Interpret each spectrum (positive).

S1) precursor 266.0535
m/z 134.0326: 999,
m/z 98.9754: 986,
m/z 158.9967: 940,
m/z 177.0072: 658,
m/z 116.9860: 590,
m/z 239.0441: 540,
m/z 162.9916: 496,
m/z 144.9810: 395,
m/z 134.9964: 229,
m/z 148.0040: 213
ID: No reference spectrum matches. Formula: undetermined. Precursor loses HCN to 239.0441. It comes off at 0.3 min.

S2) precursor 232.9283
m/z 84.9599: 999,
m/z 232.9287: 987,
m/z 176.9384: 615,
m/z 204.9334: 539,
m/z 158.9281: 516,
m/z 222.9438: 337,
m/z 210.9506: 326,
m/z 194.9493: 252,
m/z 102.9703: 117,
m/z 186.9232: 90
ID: Reads as inorganic or metal-containing ion. It comes off at 0.1 min.

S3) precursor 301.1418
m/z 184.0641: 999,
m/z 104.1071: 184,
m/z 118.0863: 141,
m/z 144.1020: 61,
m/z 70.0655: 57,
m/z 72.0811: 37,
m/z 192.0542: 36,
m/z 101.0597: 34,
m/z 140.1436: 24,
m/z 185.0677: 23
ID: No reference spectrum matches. Formula: undetermined. Fragments with one fitting formula: 118.0863 C5H12NO2+, 104.1071 C5H14NO+, 70.0655 C4H8N+. Commonly read as 104.1071 (choline), though other structures fit. It comes off at 0.3 min.

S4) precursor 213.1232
m/z 70.0655: 999 = C4H8N+,
m/z 213.1236: 610 = C10H17N2O3+ (precursor),
m/z 116.0707: 260 = C5H10NO2+ (loss of C5H7NO),
m/z 113.0710: 97 = C5H9N2O+,
m/z 195.0763: 88,
m/z 95.0605: 45 = C5H7N2+,
m/z 195.1132: 44 = C10H15N2O2+ (loss of H2O),
m/z 125.0710: 30,
m/z 101.0598: 28
ID: Likely Pro-Pro, O=C(O)C1CCCN1C(=O)C1CCCN1 or a close isomer (C10H16N2O3, [M+H]+). Likely class: Carboxylic acids and derivatives. It comes off at 0.4 min.
Chance of each structure for C10H16N2O3 [M+H]+: Pro-Pro, O=C(O)C1CCCN1C(=O)C1CCCN1, p=72%; something else, p=28%

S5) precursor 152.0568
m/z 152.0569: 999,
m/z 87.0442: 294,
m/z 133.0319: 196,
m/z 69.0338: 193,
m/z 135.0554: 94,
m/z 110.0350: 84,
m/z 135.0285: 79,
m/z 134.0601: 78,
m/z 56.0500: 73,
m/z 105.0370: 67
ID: The ion is C5H6N5O+. It comes off at 0.3 min.

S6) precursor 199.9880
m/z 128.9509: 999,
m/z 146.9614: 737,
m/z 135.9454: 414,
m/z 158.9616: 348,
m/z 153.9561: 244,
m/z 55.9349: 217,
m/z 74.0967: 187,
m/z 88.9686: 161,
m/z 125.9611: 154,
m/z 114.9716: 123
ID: Reads as inorganic or metal-containing ion. It comes off at 0.2 min.

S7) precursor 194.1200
m/z 194.1178: 999 = C11H16NO2+ (precursor),
m/z 135.0441: 559 = C8H7O2+ (loss of C3H9N),
m/z 176.0919: 252,
m/z 58.0656: 185 = C3H8N+,
m/z 86.0602: 124 = C4H8NO+,
m/z 110.0601: 66 = C6H8NO+ (loss of C5H8O),
m/z 158.0815: 52,
m/z 74.0603: 51 = C3H8NO+,
m/z 60.0448: 50 = C2H6NO+,
m/z 89.0598: 38
ID: Ion C11H16NO2+, likely [M+H]+ of C11H15NO2; structure open. It comes off at 0.2 min.

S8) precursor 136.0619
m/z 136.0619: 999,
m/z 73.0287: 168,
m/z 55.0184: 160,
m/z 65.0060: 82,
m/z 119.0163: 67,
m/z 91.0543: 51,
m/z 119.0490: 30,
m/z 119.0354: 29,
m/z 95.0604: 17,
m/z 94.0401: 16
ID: Tentative composition C5H6N5+. It comes off at 0.3 min.

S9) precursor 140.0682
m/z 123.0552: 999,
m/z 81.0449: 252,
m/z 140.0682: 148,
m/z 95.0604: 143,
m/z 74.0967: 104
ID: Tentative composition C5H11NNaO2+. May be an in-source fragment. Much of the strong signal is not assigned to this ion. It comes off at 0.3 min.

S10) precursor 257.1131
m/z 257.1134: 999 = C11H17N2O5+ (precursor),
m/z 240.0868: 418 = C11H14NO5+ (loss of NH3),
m/z 125.0711: 396 = C6H9N2O+,
m/z 108.0444: 237 = C6H6NO+,
m/z 82.0653: 74 = C5H8N+,
m/z 149.0235: 63 = C8H5O3+,
m/z 234.0652: 56,
m/z 86.0965: 56 = C5H12N+,
m/z 132.1020: 44 = C6H14NO2+,
m/z 84.9599: 40
ID: Tentatively 1-(beta-Ribofuranosyl)-1,4-dihydronicotinamide, NC(=O)C1=CN(C2OC(CO)C(O)C2O)C=CC1 (C11H16N2O5, [M+H]+). It comes off at 0.4 min.
Chance of each structure for C11H16N2O5 [M+H]+: 1-(beta-Ribofuranosyl)-1,4-dihydronicotinamide, NC(=O)C1=CN(C2OC(CO)C(O)C2O)C=CC1, p=55%; NC(=O)C1=CN(C2(O)COC(CO)C2O)C=CC1, p=3%; something else, p=42%

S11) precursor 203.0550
m/z 111.0442: 999 = C6H7O2+ (loss of C2H4O4),
m/z 83.0493: 658 = C5H7O+,
m/z 69.0339: 200 = C4H5O+,
m/z 55.0548: 107 = C4H7+,
m/z 93.0335: 84 = C6H5O+,
m/z 84.9598: 83,
m/z 86.0965: 74,
m/z 60.0450: 70,
m/z 139.9820: 66,
m/z 203.0525: 57
ID: Ion C8H11O6+, likely [M+H]+ of C8H10O6; structure open. It comes off at 0.2 min.

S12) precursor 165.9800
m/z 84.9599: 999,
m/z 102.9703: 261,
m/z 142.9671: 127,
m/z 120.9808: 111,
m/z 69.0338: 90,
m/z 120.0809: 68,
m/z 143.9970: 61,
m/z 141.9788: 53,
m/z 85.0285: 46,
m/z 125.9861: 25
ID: Reads as inorganic or metal-containing ion. It comes off at 0.1 min.

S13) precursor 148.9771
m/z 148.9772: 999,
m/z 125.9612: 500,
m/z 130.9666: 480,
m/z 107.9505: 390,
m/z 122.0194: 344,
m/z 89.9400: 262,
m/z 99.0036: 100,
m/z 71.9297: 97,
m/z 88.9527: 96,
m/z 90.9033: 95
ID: Reads as inorganic or metal-containing ion. It comes off at 0.1 min.

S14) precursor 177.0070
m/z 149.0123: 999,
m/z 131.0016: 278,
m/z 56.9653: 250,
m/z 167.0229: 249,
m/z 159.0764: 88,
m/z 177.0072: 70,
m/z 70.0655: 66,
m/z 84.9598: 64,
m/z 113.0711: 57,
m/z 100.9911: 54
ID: Reads as calcium adduct ion (CaC4H9O5+). It comes off at 0.3 min.

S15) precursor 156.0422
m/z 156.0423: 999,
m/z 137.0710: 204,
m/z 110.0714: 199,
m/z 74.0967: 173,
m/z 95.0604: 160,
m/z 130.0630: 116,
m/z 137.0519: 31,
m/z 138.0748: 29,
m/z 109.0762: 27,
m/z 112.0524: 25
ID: Tentative composition C3H11NO4P+. A better scan would help confirm this. It comes off at 0.3 min.

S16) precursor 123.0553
m/z 123.0554: 999 = C6H7N2O+ (precursor),
m/z 81.0449: 886 = C4H5N2+ (loss of C2H2O),
m/z 95.0604: 475 = C5H7N2+ (loss of CO),
m/z 105.0370: 108,
m/z 99.0553: 21
ID: [M+H-H2O]+ of C6H8N2O2, probably imidazole propionate, O=C(O)CCc1c[nH]cn1. It comes off at 0.3 min.
Chance of each structure for C6H8N2O2 [M+H-H2O]+: imidazole propionate, O=C(O)CCc1c[nH]cn1, p=81%; something else, p=19%

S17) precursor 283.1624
m/z 166.0841: 999 = C7H13NNaO2+,
m/z 140.0683: 575 = C5H11NNaO2+,
m/z 170.0926: 270,
m/z 109.0761: 167 = C6H9N2+,
m/z 126.1027: 121,
m/z 283.1631: 80 = C12H24N2NaO4+ (precursor),
m/z 114.0551: 73 = C5H8NO2+,
m/z 197.1397: 60,
m/z 180.1133: 60,
m/z 241.1297: 56
ID: Tentative composition C12H24N2NaO4+. This ion alone may not settle the call. It comes off at 0.3 min.

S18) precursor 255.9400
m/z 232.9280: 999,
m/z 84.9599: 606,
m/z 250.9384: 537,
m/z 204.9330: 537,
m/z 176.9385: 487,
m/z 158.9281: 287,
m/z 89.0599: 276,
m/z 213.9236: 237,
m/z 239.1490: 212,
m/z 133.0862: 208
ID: Reads as inorganic or metal-containing ion. It comes off at 0.2 min.

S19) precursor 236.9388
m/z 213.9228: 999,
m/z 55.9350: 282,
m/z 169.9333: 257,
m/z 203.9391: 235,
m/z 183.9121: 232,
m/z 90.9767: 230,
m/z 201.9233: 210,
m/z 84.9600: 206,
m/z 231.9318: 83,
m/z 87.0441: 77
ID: Reads as inorganic or metal-containing ion. It comes off at 0.2 min.

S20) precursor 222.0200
m/z 222.0200: 999 = C5H13KNO4S+ (precursor),
m/z 104.1071: 205,
m/z 162.9464: 170 = C2H4KO4S+ (loss of C3H9N),
m/z 86.0965: 129 = C5H12N+,
m/z 162.0502: 27,
m/z 105.1106: 16,
m/z 90.9767: 16,
m/z 181.9796: 16,
m/z 199.9903: 14,
m/z 138.0547: 13
ID: Tentative composition C5H13KNO4S+. A better scan would help confirm this. It comes off at 0.3 min.

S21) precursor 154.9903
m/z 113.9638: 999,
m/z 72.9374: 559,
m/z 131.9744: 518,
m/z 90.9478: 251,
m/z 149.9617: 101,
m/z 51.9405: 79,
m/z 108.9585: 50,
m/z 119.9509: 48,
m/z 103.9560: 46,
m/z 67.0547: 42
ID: Reads as inorganic or metal-containing ion. It comes off at 0.1 min.

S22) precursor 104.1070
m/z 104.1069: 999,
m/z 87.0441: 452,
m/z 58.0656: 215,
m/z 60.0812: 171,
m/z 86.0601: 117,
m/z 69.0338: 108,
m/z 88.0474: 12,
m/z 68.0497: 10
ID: The ion is C5H14NO+. It comes off at 0.3 min.

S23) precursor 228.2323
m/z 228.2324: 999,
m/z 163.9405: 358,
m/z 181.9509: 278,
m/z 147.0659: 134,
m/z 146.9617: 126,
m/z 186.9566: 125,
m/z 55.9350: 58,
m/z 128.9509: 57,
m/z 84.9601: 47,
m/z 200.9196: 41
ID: Reads as inorganic or metal-containing ion. It comes off at 0.2 min.

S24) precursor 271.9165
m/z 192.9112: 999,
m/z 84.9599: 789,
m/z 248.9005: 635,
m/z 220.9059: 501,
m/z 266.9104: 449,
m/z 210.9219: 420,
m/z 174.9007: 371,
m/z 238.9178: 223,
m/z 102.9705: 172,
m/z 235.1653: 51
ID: Reads as inorganic or metal-containing ion. It comes off at 0.1 min.

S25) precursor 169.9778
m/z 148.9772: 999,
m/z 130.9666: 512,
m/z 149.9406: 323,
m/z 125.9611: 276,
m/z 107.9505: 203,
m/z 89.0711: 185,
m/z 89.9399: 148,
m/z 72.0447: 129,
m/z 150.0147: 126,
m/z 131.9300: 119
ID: Reads as inorganic or metal-containing ion. It comes off at 0.1 min.

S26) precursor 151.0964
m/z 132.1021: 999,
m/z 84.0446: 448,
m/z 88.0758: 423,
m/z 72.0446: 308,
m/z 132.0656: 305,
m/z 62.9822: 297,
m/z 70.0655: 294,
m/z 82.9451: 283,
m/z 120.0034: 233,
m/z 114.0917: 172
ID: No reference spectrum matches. Formula: undetermined. Fragments with one fitting formula: 114.0917 C6H12NO+, 88.0758 C4H10NO+, 72.0446 C3H6NO+, 70.0655 C4H8N+. Commonly read as 70.0655 (proline immonium), though other structures fit. It comes off at 0.2 min.

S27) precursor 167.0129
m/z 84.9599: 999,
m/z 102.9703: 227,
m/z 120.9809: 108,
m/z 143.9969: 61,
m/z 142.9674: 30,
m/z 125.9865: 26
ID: Reads as inorganic or metal-containing ion. It comes off at 0.1 min.

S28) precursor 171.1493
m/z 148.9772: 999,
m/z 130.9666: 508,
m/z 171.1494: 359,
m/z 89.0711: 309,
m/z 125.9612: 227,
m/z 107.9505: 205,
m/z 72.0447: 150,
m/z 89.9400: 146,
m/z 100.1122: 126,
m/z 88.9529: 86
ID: Tentative composition C9H19N2O+. Much of the strong signal is not assigned to this ion. It comes off at 0.1 min.

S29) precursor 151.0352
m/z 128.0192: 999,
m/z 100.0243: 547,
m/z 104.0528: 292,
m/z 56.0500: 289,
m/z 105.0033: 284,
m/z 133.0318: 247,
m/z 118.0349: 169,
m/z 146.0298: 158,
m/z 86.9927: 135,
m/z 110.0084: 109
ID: Reads as magnesium adduct ion (MgC5H7N2O2+). A better scan would help confirm this. It comes off at 0.3 min.

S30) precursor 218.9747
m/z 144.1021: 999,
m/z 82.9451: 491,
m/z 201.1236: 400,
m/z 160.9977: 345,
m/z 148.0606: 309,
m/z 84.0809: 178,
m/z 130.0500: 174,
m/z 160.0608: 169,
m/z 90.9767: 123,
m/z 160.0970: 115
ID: Reads as inorganic or metal-containing ion. A better scan would help confirm this. It comes off at 0.2 min.

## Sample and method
Source given for the study: environmental samples
Acquired on: Q Exactive
Preparation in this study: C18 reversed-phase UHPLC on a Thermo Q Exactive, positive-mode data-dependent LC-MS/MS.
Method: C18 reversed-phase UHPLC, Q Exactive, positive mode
Data set: EMP 500 Metabolomics
Keywords: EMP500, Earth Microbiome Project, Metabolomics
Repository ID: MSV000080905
